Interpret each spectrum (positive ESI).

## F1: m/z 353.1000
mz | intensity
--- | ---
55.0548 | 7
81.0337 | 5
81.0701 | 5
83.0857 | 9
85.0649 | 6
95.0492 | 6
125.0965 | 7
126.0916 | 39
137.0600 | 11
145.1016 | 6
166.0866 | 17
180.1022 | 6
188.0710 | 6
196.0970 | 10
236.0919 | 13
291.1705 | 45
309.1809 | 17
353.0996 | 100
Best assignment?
By mass alone: 145.1016 C11H13+, 126.0916 C7H12NO+, 125.0965 C8H13O+, 95.0492 C6H7O+, 85.0649 C5H9O+, 83.0857 C6H11+, 81.0701 C6H9+, 81.0337 C5H5O+, 55.0548 C4H7+. Formula: undetermined. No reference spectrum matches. Retention time: 3.0 min.

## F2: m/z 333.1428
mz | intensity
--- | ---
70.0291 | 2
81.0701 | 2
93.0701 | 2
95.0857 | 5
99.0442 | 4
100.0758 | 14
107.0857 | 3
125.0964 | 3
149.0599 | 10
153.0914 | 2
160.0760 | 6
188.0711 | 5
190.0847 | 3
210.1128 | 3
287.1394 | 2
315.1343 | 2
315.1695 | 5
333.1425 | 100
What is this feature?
By mass alone: 125.0964 C8H13O+, 107.0857 C8H11+, 100.0758 C5H10NO+, 99.0442 C5H7O2+, 95.0857 C7H11+, 93.0701 C7H9+, 81.0701 C6H9+, 70.0291 C3H4NO+. Ranked ion formulas (unconfirmed): C15H22N2NaO5+ (score 0.09, explains 82%). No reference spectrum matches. Retention time: 3.1 min.

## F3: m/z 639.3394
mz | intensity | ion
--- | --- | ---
55.0548 | 6 | C4H7+
83.0857 | 8 | C6H11+
91.8916 | 4 | 
110.0604 | 4 | C6H8NO+
126.0916 | 8 | C7H12NO+
127.0757 | 5 | C7H11O2+
166.0865 | 15 | C9H12NO2+
170.0814 | 10 | C8H12NO3+
180.1021 | 16 | C10H14NO2+
184.0741 | 4 | 
285.1601 | 4 | 
344.1729 | 5 | 
345.1810 | 100 | C19H25N2O4+
346.1846 | 17 | 
470.2653 | 14 | C26H36N3O5+
471.2688 | 5 | 
514.2571 | 7 | 
639.3391 | 5 | C34H47N4O8+ precursor
What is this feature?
Ion C34H47N4O8+, likely [M+H]+ of C34H46N4O8; structure open. Class: Tetrapyrroles and derivatives. Estimated probability 0.88. Retention time: 3.3 min.

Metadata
Organism or sample type: Homo sapiens
Mass spectrometer: Q Exactive
Study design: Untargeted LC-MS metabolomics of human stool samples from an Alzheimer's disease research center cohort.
Material: stool
Dataset: U19 Stanford ADRC Samples
Keywords: metabolomics, stool samples
MassIVE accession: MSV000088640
